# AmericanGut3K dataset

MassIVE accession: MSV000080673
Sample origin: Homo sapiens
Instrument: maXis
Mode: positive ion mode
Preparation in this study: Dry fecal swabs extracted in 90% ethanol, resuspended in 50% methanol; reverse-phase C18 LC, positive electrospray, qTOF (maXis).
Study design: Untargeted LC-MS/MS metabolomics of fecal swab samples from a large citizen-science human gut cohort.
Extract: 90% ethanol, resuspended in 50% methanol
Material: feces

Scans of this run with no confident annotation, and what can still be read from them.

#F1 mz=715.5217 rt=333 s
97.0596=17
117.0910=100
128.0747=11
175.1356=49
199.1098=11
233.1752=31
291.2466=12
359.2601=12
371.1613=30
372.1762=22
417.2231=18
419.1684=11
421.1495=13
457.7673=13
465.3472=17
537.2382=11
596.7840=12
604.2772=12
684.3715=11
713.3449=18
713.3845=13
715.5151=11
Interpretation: The ion is C36H75O13+. A better scan would help confirm this.

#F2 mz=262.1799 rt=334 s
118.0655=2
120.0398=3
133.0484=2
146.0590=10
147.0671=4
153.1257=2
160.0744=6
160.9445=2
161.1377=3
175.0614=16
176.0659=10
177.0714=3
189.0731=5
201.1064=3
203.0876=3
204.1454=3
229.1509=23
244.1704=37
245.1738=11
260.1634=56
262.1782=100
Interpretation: The ion is C16H24NO2+. A better scan would help confirm this.

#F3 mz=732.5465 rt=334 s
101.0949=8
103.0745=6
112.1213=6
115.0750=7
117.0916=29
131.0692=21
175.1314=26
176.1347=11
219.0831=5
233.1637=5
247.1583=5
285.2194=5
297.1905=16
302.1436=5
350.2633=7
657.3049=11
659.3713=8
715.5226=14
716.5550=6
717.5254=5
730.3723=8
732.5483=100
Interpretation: Ion formula probably C36H78NO13+.
